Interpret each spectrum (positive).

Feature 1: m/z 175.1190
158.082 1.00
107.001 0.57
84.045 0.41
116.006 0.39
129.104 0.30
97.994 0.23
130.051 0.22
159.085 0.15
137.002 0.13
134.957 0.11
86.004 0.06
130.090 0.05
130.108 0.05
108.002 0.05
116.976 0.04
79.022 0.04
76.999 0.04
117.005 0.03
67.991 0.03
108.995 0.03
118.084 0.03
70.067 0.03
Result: Tentative composition C6H15N4O2+. This spectrum alone may not be enough to confirm it. Much of the strong signal is not assigned to this ion. Observed at 0.6 min.

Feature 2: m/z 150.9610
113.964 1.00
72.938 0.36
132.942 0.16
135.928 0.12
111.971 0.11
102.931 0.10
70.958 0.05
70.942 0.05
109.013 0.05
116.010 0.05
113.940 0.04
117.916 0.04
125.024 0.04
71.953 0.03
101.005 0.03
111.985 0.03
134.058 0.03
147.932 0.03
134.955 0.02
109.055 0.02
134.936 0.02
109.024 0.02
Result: Likely inorganic or metal-containing ion. Observed at 0.7 min.

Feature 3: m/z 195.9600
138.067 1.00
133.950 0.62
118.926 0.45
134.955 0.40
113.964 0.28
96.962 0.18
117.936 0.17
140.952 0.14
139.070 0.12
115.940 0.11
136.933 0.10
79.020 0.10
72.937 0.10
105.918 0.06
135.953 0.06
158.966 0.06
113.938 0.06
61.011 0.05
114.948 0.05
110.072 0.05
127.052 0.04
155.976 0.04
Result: Likely inorganic or metal-containing ion. Observed at 0.9 min.

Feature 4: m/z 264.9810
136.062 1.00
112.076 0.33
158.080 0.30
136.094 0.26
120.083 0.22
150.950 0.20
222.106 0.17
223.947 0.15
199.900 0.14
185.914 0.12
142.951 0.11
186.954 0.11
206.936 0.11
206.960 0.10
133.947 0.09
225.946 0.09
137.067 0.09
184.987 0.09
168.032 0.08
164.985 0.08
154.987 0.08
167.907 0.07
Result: Likely inorganic or metal-containing ion. A better scan would help confirm this. Observed at 1.1 min.

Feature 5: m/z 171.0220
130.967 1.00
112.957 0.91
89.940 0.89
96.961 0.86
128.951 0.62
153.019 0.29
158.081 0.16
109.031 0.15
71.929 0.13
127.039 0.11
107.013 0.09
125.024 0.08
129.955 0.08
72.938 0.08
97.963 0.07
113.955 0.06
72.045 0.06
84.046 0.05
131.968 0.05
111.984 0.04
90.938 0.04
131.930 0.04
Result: Likely inorganic or metal-containing ion. Observed at 1.1 min.

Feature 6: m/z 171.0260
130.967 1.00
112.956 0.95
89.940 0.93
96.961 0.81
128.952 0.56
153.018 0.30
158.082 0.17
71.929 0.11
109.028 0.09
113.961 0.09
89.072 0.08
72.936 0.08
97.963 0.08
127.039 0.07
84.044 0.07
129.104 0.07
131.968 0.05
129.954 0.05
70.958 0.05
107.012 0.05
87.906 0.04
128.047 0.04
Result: Likely inorganic or metal-containing ion. Observed at 1.2 min.

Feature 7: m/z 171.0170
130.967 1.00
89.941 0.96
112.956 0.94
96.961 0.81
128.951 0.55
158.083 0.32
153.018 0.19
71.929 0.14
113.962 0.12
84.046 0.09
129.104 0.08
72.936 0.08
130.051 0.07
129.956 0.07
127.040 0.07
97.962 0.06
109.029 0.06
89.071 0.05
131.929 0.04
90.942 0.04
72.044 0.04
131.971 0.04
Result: Likely inorganic or metal-containing ion. Observed at 1.2 min.

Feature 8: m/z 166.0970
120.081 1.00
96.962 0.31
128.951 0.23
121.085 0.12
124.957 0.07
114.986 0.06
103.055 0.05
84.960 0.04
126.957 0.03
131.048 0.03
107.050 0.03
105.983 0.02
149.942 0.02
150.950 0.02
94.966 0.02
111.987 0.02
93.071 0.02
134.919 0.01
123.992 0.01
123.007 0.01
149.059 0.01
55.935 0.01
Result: Tentative composition C8H12N3O+. A better scan would help confirm this. Observed at 1.3 min.

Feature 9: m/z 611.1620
287.056 1.00 = C15H11O6+
425.087 0.65
443.097 0.56 = C22H19O10+
305.065 0.55 = C15H13O7+
317.066 0.48 = C16H13O7+
139.040 0.46 = C7H7O3+
307.083 0.42 = C15H15O7+
127.040 0.41 = C6H7O3+
275.056 0.37 = C14H11O6+
179.033 0.31 = C9H7O4+
263.056 0.29 = C13H11O6+
299.055 0.19 = C16H11O6+
426.090 0.18
151.038 0.13 = C8H7O3+
288.059 0.13
444.098 0.12
289.065 0.10
303.049 0.09 = C15H11O7+
318.067 0.07
306.069 0.07
276.056 0.07
308.083 0.06
Result: Tentative composition C27H31O16+. A better scan would help confirm this. Observed at 1.4 min.

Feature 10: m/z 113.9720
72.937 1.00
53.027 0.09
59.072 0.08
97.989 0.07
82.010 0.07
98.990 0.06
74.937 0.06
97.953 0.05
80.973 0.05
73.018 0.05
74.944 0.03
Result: Likely inorganic or metal-containing ion. Observed at 1.5 min.

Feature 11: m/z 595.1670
287.054 1.00 = C15H11O6+
127.039 0.73 = C6H7O3+
275.055 0.71 = C14H11O6+
139.040 0.57 = C7H7O3+
425.085 0.57
247.060 0.50 = C13H11O5+
427.102 0.48 = C22H19O9+
409.092 0.42
443.096 0.42 = C22H19O10+
289.071 0.40 = C15H13O6+
291.085 0.35 = C15H15O6+
301.071 0.34 = C16H13O6+
305.065 0.34 = C15H13O7+
299.055 0.26 = C16H11O6+
179.034 0.25 = C9H7O4+
307.081 0.24 = C15H15O7+
317.065 0.23 = C16H13O7+
426.089 0.18
163.040 0.18 = C9H7O3+
288.057 0.17
271.060 0.14 = C15H11O5+
451.104 0.11
Result: [M]+ of C27H31O15; a weak lead is Cyanidin-3-O-rutinoside, CC1OC(OCC2OC(Oc3cc4c(O)cc(O)cc4[o+]c3-c3ccc(O)c(O)c3)C(O)C(O)C2O)C(O)C(O)C1O or something close to it. Observed at 1.7 min.
Ranked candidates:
  Cyanidin-3-O-rutinoside, CC1OC(OCC2OC(Oc3cc4c(O)cc(O)cc4[o+]c3-c3ccc(O)c(O)c3)C(O)C(O)C2O)C(O)C(O)C1O as [M]+, p=32%
  CC1OC(OC2C(Oc3c(-c4ccc(O)c(O)c4)oc4cccc(O)c4c3=O)OC(CO)C(O)C2O)C(O)C(O)C1O as [M+H]+, p=3%
  kaempfenol-3-rham(4)-gluc, CC1OC(OC2C(CO)OC(Oc3c(-c4ccc(O)cc4)oc4cc(O)cc(O)c4c3=O)C(O)C2O)C(O)C(O)C1O as [M+H]+, p=3%
  not listed, p=62%

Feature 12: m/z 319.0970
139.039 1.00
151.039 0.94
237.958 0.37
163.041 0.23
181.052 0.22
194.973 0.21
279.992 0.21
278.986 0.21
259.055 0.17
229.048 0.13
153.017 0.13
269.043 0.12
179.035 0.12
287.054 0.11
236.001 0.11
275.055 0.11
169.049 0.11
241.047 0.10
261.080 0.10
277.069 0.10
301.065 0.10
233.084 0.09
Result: Likely calcium adduct ion: CaC17H20O2Na+. Observed at 1.8 min.

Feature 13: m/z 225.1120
168.078 1.00
210.075 0.46
169.080 0.09
183.088 0.08
153.054 0.07 = C8H9O3+ (loss of C4H8O)
167.070 0.06 = C9H11O3+ (loss of C3H6O)
165.055 0.05 = C9H9O3+ (loss of C3H8O)
211.077 0.05
Result: Tentative composition C12H17O4+. Observed at 2.1 min.
Ranked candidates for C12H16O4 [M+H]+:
  3,4,5-Trimethoxyphenyl-2-propanone, COc1cc(CC(C)=O)cc(OC)c1OC, p=12%
  Acoramone, COc1cc(OC)c(OC)cc1CC(C)=O, p=7%
  not listed, p=81%

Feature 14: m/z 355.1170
163.040 1.00 = C9H7O3+
314.992 0.29
139.039 0.26 = C7H7O3+
137.060 0.21 = C8H9O2+
164.040 0.13
329.028 0.11
315.046 0.11
315.017 0.10
274.963 0.09
112.076 0.09
176.962 0.09
145.033 0.09
123.047 0.08
317.045 0.08
89.039 0.07 = C7H5+
316.013 0.07
103.075 0.07 = C5H11O2+
286.042 0.07
72.042 0.07
135.045 0.06 = C8H7O2+
277.070 0.06 = C14H13O6+ (loss of C6H6)
164.051 0.05
Result: Tentative composition C20H19O6+. Observed at 2.1 min.

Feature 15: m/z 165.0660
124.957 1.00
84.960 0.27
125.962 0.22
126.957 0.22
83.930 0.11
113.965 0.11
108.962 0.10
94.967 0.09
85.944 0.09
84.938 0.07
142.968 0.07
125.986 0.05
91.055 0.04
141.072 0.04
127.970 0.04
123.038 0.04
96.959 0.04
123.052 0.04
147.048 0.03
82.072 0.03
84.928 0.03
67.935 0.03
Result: Likely inorganic or metal-containing ion. A better scan would help confirm this. Observed at 3.0 min.

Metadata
Organism: Camellia sinensis
Study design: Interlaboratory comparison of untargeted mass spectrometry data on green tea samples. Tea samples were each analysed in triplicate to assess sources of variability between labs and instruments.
Sample metadata: material: green tea
Title: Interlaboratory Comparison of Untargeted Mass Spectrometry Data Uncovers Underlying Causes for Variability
